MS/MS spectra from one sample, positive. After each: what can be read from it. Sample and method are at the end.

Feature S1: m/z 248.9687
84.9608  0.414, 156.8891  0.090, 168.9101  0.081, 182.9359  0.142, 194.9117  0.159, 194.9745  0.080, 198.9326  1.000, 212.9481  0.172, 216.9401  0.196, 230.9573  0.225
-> Likely inorganic or metal-containing ion. (p = 0.80). RT 0.8 min.

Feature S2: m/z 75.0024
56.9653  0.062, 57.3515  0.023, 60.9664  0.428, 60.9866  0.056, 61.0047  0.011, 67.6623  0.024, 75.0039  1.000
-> Likely inorganic or metal-containing ion. (p = 0.80). RT 0.8 min.

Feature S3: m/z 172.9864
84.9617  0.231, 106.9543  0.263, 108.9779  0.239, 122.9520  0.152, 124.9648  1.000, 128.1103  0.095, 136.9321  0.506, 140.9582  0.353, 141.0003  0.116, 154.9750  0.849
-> Likely inorganic or metal-containing ion. (p = 0.80). RT 0.9 min.

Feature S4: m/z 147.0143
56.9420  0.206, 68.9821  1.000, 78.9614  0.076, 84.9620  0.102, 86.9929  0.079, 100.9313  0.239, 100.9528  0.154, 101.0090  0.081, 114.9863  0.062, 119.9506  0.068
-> Likely inorganic or metal-containing ion. (p = 0.80). RT 1.0 min.

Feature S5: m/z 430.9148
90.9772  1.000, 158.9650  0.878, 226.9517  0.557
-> Likely inorganic or metal-containing ion. (p = 0.80). RT 1.1 min.

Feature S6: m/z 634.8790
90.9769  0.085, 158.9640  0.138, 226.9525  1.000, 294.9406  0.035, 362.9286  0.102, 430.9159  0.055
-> Likely inorganic or metal-containing ion. (p = 0.80). RT 1.1 min.

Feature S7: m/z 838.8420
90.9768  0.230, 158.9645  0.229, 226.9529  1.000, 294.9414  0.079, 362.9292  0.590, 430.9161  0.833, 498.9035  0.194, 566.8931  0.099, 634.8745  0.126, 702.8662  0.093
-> Probably not a sample metabolite as such: salt cluster ion, C12H8O20F6Na11+. (p = 0.72). RT 1.1 min.

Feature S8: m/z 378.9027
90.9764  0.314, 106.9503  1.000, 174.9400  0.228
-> Likely inorganic or metal-containing ion. (p = 0.80). RT 1.1 min.

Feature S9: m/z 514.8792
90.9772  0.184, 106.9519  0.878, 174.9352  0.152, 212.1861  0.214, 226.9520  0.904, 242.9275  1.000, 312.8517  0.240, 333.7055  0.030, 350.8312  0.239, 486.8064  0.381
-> Likely inorganic or metal-containing ion. (p = 0.80). RT 1.1 min.

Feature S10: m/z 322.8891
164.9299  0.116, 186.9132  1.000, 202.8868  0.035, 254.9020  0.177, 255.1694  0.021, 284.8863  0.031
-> Likely inorganic or metal-containing ion. A better scan would help confirm this. (p = 0.73). RT 1.1 min.

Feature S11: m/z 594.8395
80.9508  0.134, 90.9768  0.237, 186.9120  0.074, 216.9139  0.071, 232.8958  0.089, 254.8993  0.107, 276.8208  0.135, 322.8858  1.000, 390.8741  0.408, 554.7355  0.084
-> Likely inorganic or metal-containing ion. (p = 0.80). RT 1.1 min.

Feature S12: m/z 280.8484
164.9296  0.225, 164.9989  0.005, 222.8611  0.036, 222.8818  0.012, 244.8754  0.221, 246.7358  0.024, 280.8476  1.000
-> Likely inorganic or metal-containing ion. (p = 0.80). RT 1.2 min.

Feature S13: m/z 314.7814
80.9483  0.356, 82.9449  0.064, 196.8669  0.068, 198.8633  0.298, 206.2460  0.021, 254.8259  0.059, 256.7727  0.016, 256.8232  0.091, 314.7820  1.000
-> Likely inorganic or metal-containing ion. (p = 0.80). RT 1.2 min.

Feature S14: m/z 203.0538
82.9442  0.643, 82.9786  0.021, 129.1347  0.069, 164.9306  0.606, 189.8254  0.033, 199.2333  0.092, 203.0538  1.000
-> Likely inorganic or metal-containing ion. A better scan would help confirm this. (p = 0.78). RT 1.2 min.

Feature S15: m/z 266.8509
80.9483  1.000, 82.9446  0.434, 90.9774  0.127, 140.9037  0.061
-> Likely inorganic or metal-containing ion. (p = 0.80). RT 1.2 min.

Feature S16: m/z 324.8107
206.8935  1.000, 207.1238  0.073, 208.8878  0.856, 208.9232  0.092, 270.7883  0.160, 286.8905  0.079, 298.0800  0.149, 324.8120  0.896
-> Likely inorganic or metal-containing ion. (p = 0.65). RT 1.3 min.

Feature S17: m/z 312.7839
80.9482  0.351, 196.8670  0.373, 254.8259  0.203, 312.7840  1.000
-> Probably not a sample metabolite as such: salt cluster ion, Cl5Na6+. (p = 0.91). RT 1.3 min.

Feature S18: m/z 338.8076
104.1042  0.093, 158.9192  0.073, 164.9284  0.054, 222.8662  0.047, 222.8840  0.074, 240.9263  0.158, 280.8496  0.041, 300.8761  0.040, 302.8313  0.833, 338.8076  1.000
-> Likely inorganic or metal-containing ion. (p = 0.80). RT 1.3 min.

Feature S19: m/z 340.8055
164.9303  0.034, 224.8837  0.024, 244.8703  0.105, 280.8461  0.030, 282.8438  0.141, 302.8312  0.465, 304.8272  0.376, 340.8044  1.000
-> Likely inorganic or metal-containing ion. (p = 0.80). RT 1.3 min.

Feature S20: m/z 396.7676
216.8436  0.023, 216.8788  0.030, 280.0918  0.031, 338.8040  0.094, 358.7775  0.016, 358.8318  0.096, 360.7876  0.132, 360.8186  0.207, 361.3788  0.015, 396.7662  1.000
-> Likely inorganic or metal-containing ion. A better scan would help confirm this. (p = 0.71). RT 1.3 min.

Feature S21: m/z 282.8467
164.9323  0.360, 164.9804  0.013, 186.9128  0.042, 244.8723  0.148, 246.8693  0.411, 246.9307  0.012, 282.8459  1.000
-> Likely inorganic or metal-containing ion. A better scan would help confirm this. (p = 0.73). RT 1.3 min.

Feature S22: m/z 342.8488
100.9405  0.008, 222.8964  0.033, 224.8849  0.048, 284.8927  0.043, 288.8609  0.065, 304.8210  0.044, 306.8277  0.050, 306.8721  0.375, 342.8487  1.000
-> Likely inorganic or metal-containing ion. (p = 0.80). RT 1.3 min.

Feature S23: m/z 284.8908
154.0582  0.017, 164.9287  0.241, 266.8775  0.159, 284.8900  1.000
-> Likely inorganic or metal-containing ion. A better scan would help confirm this. (p = 0.78). RT 1.3 min.

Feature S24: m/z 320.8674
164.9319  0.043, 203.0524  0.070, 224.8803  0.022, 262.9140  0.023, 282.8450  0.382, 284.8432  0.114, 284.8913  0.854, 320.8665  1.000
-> Likely inorganic or metal-containing ion. (p = 0.80). RT 1.3 min.

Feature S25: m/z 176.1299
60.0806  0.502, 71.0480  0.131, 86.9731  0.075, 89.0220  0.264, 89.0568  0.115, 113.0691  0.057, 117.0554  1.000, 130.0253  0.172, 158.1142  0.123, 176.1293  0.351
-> Ion formula probably C8H18NO3+. The call may need more than this one scan. (p = 0.62). RT 1.5 min.
Fragment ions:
m/z 176.1293 C8H18NO3+ (precursor)
m/z 117.0554 C5H9O3+ loss of C3H9N
m/z 60.0806 C3H10N+

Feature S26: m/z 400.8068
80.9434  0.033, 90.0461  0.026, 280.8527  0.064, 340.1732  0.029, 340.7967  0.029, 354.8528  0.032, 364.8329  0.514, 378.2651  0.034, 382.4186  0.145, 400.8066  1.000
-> Likely inorganic or metal-containing ion. (p = 0.65). RT 1.5 min.

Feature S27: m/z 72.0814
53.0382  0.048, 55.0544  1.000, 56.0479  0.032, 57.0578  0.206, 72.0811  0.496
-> The ion is C4H10N+. (p = 1.00). RT 1.7 min.
Fragment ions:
m/z 72.0811 C4H10N+ (precursor)
m/z 55.0544 C4H7+ loss of NH3

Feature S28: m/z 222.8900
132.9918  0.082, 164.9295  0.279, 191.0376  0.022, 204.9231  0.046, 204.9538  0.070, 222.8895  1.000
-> Likely inorganic or metal-containing ion. (p = 0.65). RT 1.7 min.

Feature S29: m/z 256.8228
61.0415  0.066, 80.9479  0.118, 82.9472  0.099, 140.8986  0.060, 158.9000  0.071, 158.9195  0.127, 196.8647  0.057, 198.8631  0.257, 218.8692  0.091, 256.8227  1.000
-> Likely inorganic or metal-containing ion. (p = 0.65). RT 1.7 min.

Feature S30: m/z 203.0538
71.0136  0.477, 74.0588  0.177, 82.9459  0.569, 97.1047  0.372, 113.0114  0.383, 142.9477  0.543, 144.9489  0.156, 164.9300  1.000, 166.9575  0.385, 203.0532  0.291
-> Likely inorganic or metal-containing ion. A better scan would help confirm this. (p = 0.78). RT 1.8 min.

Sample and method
Organism or sample type: Mus musculus
Mass spectrometer: 6545 Q-TOF LC/MS
Study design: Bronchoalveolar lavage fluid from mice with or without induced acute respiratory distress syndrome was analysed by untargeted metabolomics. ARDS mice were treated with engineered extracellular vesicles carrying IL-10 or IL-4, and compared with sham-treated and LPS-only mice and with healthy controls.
Run details: material: bronchoalveolar lavage fluid; latitude and longitude as deposited: 40.00 N, 83.02 W; treatment: IL-10 engineered extracellular vesicles; health: ARDS (acute respiratory distress syndrome); extract: chloroform-methanol-water (1:3:1)
Title: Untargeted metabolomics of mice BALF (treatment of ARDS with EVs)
Tags: BALF, Mouse, ARDS, Lung inflammation, Extracellular vesicles
MassIVE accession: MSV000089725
